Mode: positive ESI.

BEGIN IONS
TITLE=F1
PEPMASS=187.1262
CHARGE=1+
88.0217 100 C3H6NS+ (C6H13N lost)
187.1263 43 C9H19N2S+ precursor
83.0858 24 C6H11+ (C3H8N2S lost)
68.0740 10
105.0482 6 C3H9N2S+ (C6H10 lost)
181.9510 5
55.9350 5
55.0549 4 C4H7+ (C5H12N2S lost)
90.9477 4
59.9909 4 CH2NS+ (C8H17N lost)
142.0686 4
123.9454 2
105.9350 2
146.9608 2
END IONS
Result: [M+H]+ of C9H18N2S; a weak lead is 3-cyclohexyl-1,1-dimethylthiourea, CN(C)C(=S)NC1CCCCC1 or something close to it. Estimated probability 0.52. Elutes at 9.9 min. Collision energy 30.
Candidates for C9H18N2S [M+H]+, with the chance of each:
- 3-cyclohexyl-1,1-dimethylthiourea, CN(C)C(=S)NC1CCCCC1 0.46
- something else 0.54

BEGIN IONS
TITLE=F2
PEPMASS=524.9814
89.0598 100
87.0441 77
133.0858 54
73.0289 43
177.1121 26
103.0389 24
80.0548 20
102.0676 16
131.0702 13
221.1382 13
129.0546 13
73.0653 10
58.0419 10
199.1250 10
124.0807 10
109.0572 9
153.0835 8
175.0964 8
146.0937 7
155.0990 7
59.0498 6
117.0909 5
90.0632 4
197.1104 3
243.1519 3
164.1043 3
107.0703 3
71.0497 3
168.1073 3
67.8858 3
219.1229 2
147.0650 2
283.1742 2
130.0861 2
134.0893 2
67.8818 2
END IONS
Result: Low-mass fragments fit 131.0702 C6H11O3+, 129.0546 C6H9O3+, 103.0389 C4H7O3+, 89.0598 C4H9O2+, 87.0441 C4H7O2+, 73.0653 C4H9O+, 73.0289 C3H5O2+, 59.0498 C3H7O+. Often a marker: 89.0598 (polyethylene glycol unit); isomers are possible. Formula: undetermined. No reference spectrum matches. The spectrum may be mixed. Elutes at 9.9 min. Collision energy 30.

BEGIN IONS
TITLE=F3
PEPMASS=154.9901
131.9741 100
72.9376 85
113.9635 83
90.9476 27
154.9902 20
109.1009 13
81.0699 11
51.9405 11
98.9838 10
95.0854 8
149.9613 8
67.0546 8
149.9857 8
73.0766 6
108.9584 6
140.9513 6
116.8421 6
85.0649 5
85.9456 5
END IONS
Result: Reads as inorganic or metal-containing ion. Estimated probability 0.80. Elutes at 9.8 min. Collision energy 30.

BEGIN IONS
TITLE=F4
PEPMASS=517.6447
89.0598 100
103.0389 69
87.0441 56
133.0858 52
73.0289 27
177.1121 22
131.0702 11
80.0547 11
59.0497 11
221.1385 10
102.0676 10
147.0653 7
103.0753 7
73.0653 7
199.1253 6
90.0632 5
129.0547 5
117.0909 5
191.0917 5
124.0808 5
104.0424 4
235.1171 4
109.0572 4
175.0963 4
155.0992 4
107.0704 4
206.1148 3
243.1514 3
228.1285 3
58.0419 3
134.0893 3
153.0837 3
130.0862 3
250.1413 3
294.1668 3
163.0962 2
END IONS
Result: Low-mass fragments fit 147.0653 C6H11O4+, 131.0702 C6H11O3+, 129.0547 C6H9O3+, 103.0753 C5H11O2+, 103.0389 C4H7O3+, 89.0598 C4H9O2+, 87.0441 C4H7O2+, 73.0653 C4H9O+, 73.0289 C3H5O2+, 59.0497 C3H7O+. Often a marker: 89.0598 (polyethylene glycol unit); isomers are possible. Formula: undetermined. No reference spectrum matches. The spectrum may be mixed. Elutes at 9.9 min. Collision energy 30.

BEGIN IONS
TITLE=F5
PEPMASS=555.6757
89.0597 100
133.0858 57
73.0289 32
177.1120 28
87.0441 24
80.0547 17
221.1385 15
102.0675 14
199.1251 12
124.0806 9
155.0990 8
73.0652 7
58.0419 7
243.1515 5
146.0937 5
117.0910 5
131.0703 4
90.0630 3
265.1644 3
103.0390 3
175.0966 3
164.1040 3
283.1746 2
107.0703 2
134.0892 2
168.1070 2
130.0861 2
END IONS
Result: Reads as multiply charged ion. Another ion of the same compound would help confirm this. Estimated probability 0.90. The spectrum may be mixed. Elutes at 9.9 min. Collision energy 30.

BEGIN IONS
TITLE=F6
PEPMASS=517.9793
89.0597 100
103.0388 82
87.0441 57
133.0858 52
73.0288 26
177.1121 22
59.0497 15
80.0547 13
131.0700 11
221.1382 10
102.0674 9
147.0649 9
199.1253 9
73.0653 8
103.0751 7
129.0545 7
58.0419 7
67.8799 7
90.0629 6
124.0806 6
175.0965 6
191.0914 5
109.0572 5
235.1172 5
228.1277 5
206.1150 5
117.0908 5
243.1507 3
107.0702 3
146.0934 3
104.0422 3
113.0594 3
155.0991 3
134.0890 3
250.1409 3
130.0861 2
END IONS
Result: Low-mass fragments fit 131.0700 C6H11O3+, 129.0545 C6H9O3+, 103.0751 C5H11O2+, 103.0388 C4H7O3+, 89.0597 C4H9O2+, 87.0441 C4H7O2+, 73.0653 C4H9O+, 73.0288 C3H5O2+, 59.0497 C3H7O+. Often a marker: 89.0597 (polyethylene glycol unit); isomers are possible. Formula: undetermined. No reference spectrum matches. The spectrum may be mixed. Elutes at 9.9 min. Collision energy 30.

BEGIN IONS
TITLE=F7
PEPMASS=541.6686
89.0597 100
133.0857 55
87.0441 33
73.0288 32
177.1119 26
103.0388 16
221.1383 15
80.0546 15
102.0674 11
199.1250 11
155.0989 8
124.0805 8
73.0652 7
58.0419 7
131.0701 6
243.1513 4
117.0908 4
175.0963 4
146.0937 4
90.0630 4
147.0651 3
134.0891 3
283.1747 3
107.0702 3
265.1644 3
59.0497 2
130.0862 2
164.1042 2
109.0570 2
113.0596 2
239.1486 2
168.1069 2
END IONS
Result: Low-mass fragments fit 131.0701 C6H11O3+, 103.0388 C4H7O3+, 89.0597 C4H9O2+, 87.0441 C4H7O2+, 73.0652 C4H9O+, 73.0288 C3H5O2+. Often a marker: 89.0597 (polyethylene glycol unit); isomers are possible. Formula: undetermined. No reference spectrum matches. The spectrum may be mixed. Elutes at 9.8 min. Collision energy 30.

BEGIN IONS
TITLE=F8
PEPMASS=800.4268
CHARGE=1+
193.0495 100 C10H9O4+
237.0758 98 C12H13O5+
89.0598 51 C4H9O2+
149.0234 32 C8H5O3+
133.0859 29
800.4269 20 C36H66NO18+ precursor
783.3993 10 C36H63O18+ (NH3 lost)
177.1120 9 C8H17O4+
281.1018 8 C14H17O6+
87.0441 8 C4H7O2+
238.0793 7
325.1283 7 C16H21O7+
369.1533 7 C18H25O8+
194.0530 5
765.3942 4
784.4028 3
221.1384 2
413.1811 2
END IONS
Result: Best ion formula, uncertain: C36H66NO18+. Estimated probability 0.66. Elutes at 9.9 min. Collision energy 30.

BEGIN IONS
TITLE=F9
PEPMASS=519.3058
87.0441 100 C4H7O2+
89.0598 88
133.0858 53
73.0289 41 C3H5O2+
177.1121 25
103.0389 20 C4H7O3+
109.0572 20
131.0700 19 C6H11O3+
129.0546 18 C6H9O3+
102.0677 16
175.0967 14 C8H15O4+
80.0548 14
67.8875 11
124.0807 11
73.0651 10 C4H9O+
221.1385 9
153.0834 9
146.0938 7
199.1255 7
155.0991 7
117.0908 6 C6H13O2+
90.0632 5
58.0420 5
59.0498 5 C3H7O+
299.0611 5
134.0895 5
197.1094 4
283.1753 4
164.1043 4
85.0286 3
86.0365 3
147.0650 3
168.1073 3
113.0595 3
71.0497 3
107.0702 3
END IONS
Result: Best ion formula, uncertain: C28H43N2O7+. The call may need more than this one scan. Estimated probability 0.78. The spectrum may be mixed. Elutes at 9.9 min. Collision energy 30.
Candidates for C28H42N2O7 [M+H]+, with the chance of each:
- CC(C)(c1ccc(OCC(O)CO)cc1)c1ccc(OCC(O)COC(=O)NCCCCCCN)cc1 (in silico) 0.16
- something else 0.84

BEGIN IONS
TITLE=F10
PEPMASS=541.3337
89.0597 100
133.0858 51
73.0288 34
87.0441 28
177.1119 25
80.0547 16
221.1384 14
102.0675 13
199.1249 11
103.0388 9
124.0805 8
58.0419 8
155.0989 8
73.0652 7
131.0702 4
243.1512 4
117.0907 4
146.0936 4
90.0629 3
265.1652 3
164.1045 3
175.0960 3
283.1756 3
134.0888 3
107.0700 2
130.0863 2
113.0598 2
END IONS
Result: Low-mass fragments fit 103.0388 C4H7O3+, 89.0597 C4H9O2+, 87.0441 C4H7O2+, 73.0652 C4H9O+, 73.0288 C3H5O2+. Often a marker: 89.0597 (polyethylene glycol unit); isomers are possible. Formula: undetermined. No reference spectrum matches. The spectrum may be mixed. Elutes at 9.8 min. Collision energy 30.

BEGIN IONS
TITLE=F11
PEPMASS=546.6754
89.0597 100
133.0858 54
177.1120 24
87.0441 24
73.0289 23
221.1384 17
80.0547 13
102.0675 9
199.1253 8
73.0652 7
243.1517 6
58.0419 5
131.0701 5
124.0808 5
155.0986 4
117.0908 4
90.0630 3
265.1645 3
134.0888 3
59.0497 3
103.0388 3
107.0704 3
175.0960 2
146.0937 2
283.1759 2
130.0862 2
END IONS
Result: Reads as multiply charged ion. Another ion of the same compound would help confirm this. Estimated probability 0.90. The spectrum may be mixed. Elutes at 9.8 min. Collision energy 30.

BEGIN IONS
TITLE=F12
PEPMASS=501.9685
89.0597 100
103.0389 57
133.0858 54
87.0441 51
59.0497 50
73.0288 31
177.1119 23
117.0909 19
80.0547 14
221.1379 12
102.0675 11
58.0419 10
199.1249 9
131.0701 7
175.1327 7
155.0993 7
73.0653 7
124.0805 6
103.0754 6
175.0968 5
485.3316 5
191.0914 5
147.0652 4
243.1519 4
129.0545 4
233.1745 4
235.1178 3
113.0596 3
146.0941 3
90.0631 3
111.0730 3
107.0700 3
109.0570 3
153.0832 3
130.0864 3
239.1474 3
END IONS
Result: Low-mass fragments fit 131.0701 C6H11O3+, 117.0909 C6H13O2+, 103.0754 C5H11O2+, 103.0389 C4H7O3+, 89.0597 C4H9O2+, 87.0441 C4H7O2+, 73.0653 C4H9O+, 73.0288 C3H5O2+, 59.0497 C3H7O+. Often a marker: 89.0597 (polyethylene glycol unit); isomers are possible. Formula: undetermined. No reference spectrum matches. The spectrum may be mixed. Elutes at 9.8 min. Collision energy 30.

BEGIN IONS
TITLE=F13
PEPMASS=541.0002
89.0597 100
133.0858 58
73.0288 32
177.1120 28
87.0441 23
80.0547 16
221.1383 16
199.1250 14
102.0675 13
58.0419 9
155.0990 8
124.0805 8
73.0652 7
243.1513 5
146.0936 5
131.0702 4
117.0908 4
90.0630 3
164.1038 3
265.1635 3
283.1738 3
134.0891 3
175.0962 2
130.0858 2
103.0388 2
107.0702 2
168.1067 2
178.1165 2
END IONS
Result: Reads as multiply charged ion. Another ion of the same compound would help confirm this. Estimated probability 0.90. The spectrum may be mixed. Elutes at 9.8 min. Collision energy 30.

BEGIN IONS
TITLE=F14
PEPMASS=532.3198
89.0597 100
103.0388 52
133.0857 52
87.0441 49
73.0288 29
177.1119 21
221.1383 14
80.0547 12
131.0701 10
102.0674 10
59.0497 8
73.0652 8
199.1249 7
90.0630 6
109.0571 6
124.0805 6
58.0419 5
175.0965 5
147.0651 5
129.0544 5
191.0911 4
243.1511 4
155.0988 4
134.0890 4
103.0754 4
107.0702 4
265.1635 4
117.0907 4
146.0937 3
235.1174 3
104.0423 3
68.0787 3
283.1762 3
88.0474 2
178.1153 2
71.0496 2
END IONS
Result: Low-mass fragments fit 131.0701 C6H11O3+, 103.0388 C4H7O3+, 89.0597 C4H9O2+, 87.0441 C4H7O2+, 73.0652 C4H9O+, 73.0288 C3H5O2+, 59.0497 C3H7O+. Often a marker: 89.0597 (polyethylene glycol unit); isomers are possible. Formula: undetermined. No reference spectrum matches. The spectrum may be mixed. Elutes at 9.9 min. Collision energy 30.

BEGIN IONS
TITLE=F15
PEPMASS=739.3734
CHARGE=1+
237.0759 100 C12H13O5+
193.0496 36 C10H9O4+
89.0598 33 C4H9O2+
133.0858 21
149.0234 15 C8H5O3+
281.1023 13 C14H17O6+
177.1121 8 C8H17O4+
369.1535 6 C18H25O8+
238.0793 6
325.1287 5 C16H21O7+
87.0442 4 C4H7O2+
END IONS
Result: Best ion formula, uncertain: C34H59O17+. Estimated probability 0.66. Elutes at 9.8 min. Collision energy 30.

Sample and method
Mass spectrometer: Thermo Scientific Q Exactive Plus
